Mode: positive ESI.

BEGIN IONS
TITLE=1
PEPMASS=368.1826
84.0455 23 C4H6NO+
84.0822 17 C5H10N+
86.0981 17
102.0551 42 C4H8NO2+
110.0701 35
120.0815 100 C8H10N+
129.1027 17 C6H13N2O+
130.0868 60 C6H12NO2+
136.0756 39 C8H10NO+
147.1128 12 C6H15N2O2+
155.0830 27 C7H11N2O2+
166.0862 59 C9H12NO2+
173.0929 49 C7H13N2O3+
175.1094 29 C7H15N2O3+
END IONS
Best ion formula, uncertain: C17H26N3O6+. This spectrum alone may not be enough to confirm it. Estimated probability 0.60. Observed at 2.5 min.
Chance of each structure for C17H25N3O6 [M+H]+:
  Ser-Tyr-Val, CC(C)C(NC(=O)C(Cc1ccc(O)cc1)NC(=O)C(N)CO)C(=O)O 25%
  Tyr-Ser-Val, CC(C)C(NC(=O)C(CO)NC(=O)C(N)Cc1ccc(O)cc1)C(=O)O 16%
  not listed 59%

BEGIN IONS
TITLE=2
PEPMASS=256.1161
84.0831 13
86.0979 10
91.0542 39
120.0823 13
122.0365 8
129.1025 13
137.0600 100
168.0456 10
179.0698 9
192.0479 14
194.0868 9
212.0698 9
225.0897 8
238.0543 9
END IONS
By mass alone: 120.0823 C8H10N+, 91.0542 C7H7+, 86.0979 C5H12N+. Observed at 2.6 min.

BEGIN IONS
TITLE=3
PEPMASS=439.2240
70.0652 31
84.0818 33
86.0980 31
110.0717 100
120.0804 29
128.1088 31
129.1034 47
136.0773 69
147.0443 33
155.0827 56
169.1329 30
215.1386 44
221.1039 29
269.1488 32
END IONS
By mass alone: 136.0773 C8H10NO+, 129.1034 C6H13N2O+, 86.0980 C5H12N+, 84.0818 C5H10N+, 70.0652 C4H8N+. Observed at 2.7 min.

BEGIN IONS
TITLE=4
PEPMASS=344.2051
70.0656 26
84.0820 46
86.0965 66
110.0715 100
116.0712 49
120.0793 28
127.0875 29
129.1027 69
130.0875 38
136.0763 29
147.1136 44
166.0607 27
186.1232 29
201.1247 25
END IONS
By mass alone: 130.0875 C6H12NO2+, 116.0712 C5H10NO2+, 86.0965 C5H12N+, 84.0820 C5H10N+, 70.0656 C4H8N+. Observed at 2.7 min.

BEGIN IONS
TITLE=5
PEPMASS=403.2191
86.0975 40 C5H12N+
102.0557 58 C4H8NO2+
130.0863 22 C6H12NO2+
132.1027 38 C6H14NO2+
143.0820 28 C6H11N2O2+
155.0811 31
159.0592 28
162.0554 50 C9H8NO2+
173.0923 100 C7H13N2O3+
197.1286 33 C10H17N2O2+
201.0873 40 C8H13N2O4+
203.1401 27 C9H19N2O3+
208.0602 31
303.1364 33 C16H19N2O4+
END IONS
Ion C17H31N4O7+, likely [M+H]+ of C17H30N4O7; structure open. Likely class: Polypeptides. A better scan would help confirm this. Estimated probability 0.90. Observed at 2.4 min.

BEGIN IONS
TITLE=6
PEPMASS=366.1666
84.0451 30 C4H6NO+
84.0810 17 C5H10N+
86.0971 16 C5H12N+
102.0551 74 C4H8NO2+
110.0708 36 C5H8N3+
120.0813 100 C8H10N+
129.1020 24 C6H13N2O+
130.0877 17 C6H12NO2+
136.0761 38 C8H10NO+
147.1116 13
155.0834 29 C7H11N2O2+
166.0864 54 C9H12NO2+
173.0932 59 C7H13N2O3+
231.1141 21 C13H15N2O2+
END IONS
Tentatively Ala-Phe-Glu, CC(N)C(=O)NC(Cc1ccccc1)C(=O)NC(CCC(=O)O)C(=O)O or a related isomer (C17H23N3O6, [M+H]+). Estimated probability 0.52. Observed at 2.5 min.

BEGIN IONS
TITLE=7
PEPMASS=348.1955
70.0658 19 C4H8N+
72.0831 39
84.0812 57 C5H10N+
86.0965 62 C5H12N+
110.0711 43 C5H8N3+
120.0832 31
129.1031 100 C6H13N2O+
130.0860 23 C6H12NO2+
136.0741 24
147.1137 30 C6H15N2O2+
150.0581 37 C5H12NO2S+
171.1496 62 C9H19N2O+
173.1297 52 C8H17N2O2+
216.0876 23
END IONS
Ion C15H30N3O4S+, likely [M+H]+ of C15H29N3O4S; structure open. A better scan would help confirm this. Estimated probability 0.87. Observed at 2.6 min.
Chance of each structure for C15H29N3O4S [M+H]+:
  Val-Val-Met, CSCCC(NC(=O)C(NC(=O)C(N)C(C)C)C(C)C)C(=O)O 38%
  not listed 62%

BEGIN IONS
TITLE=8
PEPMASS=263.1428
61.0124 25
84.0818 57 C5H10N+
86.0969 45 C5H12N+
103.0536 16 C8H7+
104.0533 100 C4H10NS+
110.0713 37
113.1077 33 C6H13N2+
120.0811 41 C8H10N+
129.1028 25 C6H13N2O+
132.1018 21 C6H14NO2+
141.1041 38 C7H13N2O+
146.0648 16 C6H12NOS+
169.1337 47 C9H17N2O+
215.1389 34 C10H19N2O3+
END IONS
Best ion formula, uncertain: C11H23N2O3S+. Likely class: Carboxylic acids and derivatives. Estimated probability 0.62. Observed at 2.6 min.
Chance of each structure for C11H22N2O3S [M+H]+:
  methionylisoleucine, CCC(C)C(NC(=O)C(N)CCSC)C(=O)O 40%
  not listed 60%

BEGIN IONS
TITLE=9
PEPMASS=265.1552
72.0817 55 C4H10N+
84.0813 12 C5H10N+
86.0966 5 C5H12N+
103.0539 5 C8H7+
110.0709 17
120.0809 100 C8H10N+
133.1009 4 C10H13+
166.0857 22
END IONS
Ion C14H21N2O3+, likely [M+H]+ of C14H20N2O3; structure open. Estimated probability 0.95. Observed at 2.6 min.
Chance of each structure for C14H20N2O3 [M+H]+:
  Valylphenylalanine, CC(C)C(N)C(=O)NC(Cc1ccccc1)C(=O)O 10%
  not listed 90%

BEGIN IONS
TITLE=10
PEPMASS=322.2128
86.0973 4 C5H12N+
110.0730 4
129.1028 4 C6H13N2O+
151.1234 56 C9H15N2+
152.1269 6
234.1965 7 C14H24N3+
235.1809 29 C14H23N2O+
236.1847 5
236.2131 5 C14H26N3+
276.2074 13 C16H26N3O+
278.2234 48 C16H28N3O+
279.2251 7
280.2025 20 C15H26N3O2+
322.2132 100 C17H28N3O3+ precursor
END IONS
Best ion formula, uncertain: C17H28N3O3+. A better scan would help confirm this. Estimated probability 0.88. Observed at 2.6 min.

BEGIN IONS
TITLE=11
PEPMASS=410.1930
72.0813 43 C4H10N+
84.0447 22 C4H6NO+
102.0556 44 C4H8NO2+
120.0806 36 C8H10N+
129.1028 19 C6H13N2O+
136.0756 45 C8H10NO+
162.0560 19 C9H8NO2+
165.0536 28 C7H7N3O2+•
166.0853 19
182.0814 79 C9H12NO3+
201.1238 100 C9H17N2O3+
229.1189 23 C10H17N2O4+
247.1100 44 C13H15N2O3+
293.1135 45 C14H17N2O5+
END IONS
Tentatively Glu-Val-Tyr, CC(C)C(NC(=O)C(N)CCC(=O)O)C(=O)NC(Cc1ccc(O)cc1)C(=O)O or a related isomer (C19H27N3O7, [M+H]+). Estimated probability 0.52. Observed at 2.5 min.
Chance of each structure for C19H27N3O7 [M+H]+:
  Glu-Val-Tyr, CC(C)C(NC(=O)C(N)CCC(=O)O)C(=O)NC(Cc1ccc(O)cc1)C(=O)O 8%
  Val-Glu-Tyr, CC(C)C(N)C(=O)NC(CCC(=O)O)C(=O)NC(Cc1ccc(O)cc1)C(=O)O 5%
  not listed 87%

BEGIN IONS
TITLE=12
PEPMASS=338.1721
74.0610 14 C3H8NO+
84.0811 17 C5H10N+
86.0960 18 C5H12N+
100.0761 35 C5H10NO+
110.0692 28
120.0818 100 C8H10N+
129.1025 36 C6H13N2O+
130.0873 19 C6H12NO2+
145.0976 42 C6H13N2O2+
147.1139 26 C6H15N2O2+
166.0859 46 C9H12NO2+
175.1185 12
204.1345 24 C8H18N3O3+
229.1219 13
END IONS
Ion C16H24N3O5+, likely [M+H]+ of C16H23N3O5; structure open. Estimated probability 0.80. Observed at 2.4 min.
Chance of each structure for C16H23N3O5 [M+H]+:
  Thr-Ala-Phe, CC(NC(=O)C(N)C(C)O)C(=O)NC(Cc1ccccc1)C(=O)O 23%
  Ala-Thr-Phe, CC(N)C(=O)NC(C(=O)NC(Cc1ccccc1)C(=O)O)C(C)O 10%
  Thr-Phe-Ala, CC(NC(=O)C(Cc1ccccc1)NC(=O)C(N)C(C)O)C(=O)O 3%
  not listed 64%

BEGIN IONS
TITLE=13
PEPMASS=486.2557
70.0657 8 C4H8N+
86.0969 11 C5H12N+
102.0549 10 C4H8NO2+
110.0720 9 C5H8N3+
129.1021 9 C6H13N2O+
143.1184 60 C7H15N2O+
147.1147 7 C6H15N2O2+
171.1119 23
181.0978 13 C9H13N2O2+
187.1079 100 C8H15N2O3+
188.1122 8
201.1241 6 C9H17N2O3+
209.0921 26 C10H13N2O3+
256.1153 22 C7H18N3O7+
END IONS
Best ion formula, uncertain: C21H36N5O8+. A better scan would help confirm this. Estimated probability 0.68. Observed at 2.6 min.

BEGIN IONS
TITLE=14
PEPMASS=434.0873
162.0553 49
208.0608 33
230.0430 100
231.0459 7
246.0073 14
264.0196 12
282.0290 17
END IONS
Candidate ion formulas, none certain: C15H20N3O10S+ (97% of fragment height). Observed at 2.4 min.

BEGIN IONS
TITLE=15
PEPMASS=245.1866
70.0653 7 C4H8N+
84.0809 28 C5H10N+
86.0971 100 C5H12N+
88.0228 6
110.0695 15
120.0833 8
123.0783 9
129.1042 10
133.1008 6 C10H13+
137.1010 7
161.1347 6
162.0541 6
163.0601 6
175.1175 5
END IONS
Ion C12H25N2O3+, likely [M+H]+ of C12H24N2O3; structure open. Estimated probability 0.81. Observed at 2.5 min.

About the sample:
Organism or sample type: Mus musculus
Instrument: maXis
Preparation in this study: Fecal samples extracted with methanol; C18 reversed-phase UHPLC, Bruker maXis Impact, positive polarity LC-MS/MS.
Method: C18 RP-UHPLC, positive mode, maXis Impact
Material: feces
Extract: methanol
Dataset: SEED Mouse Fecal
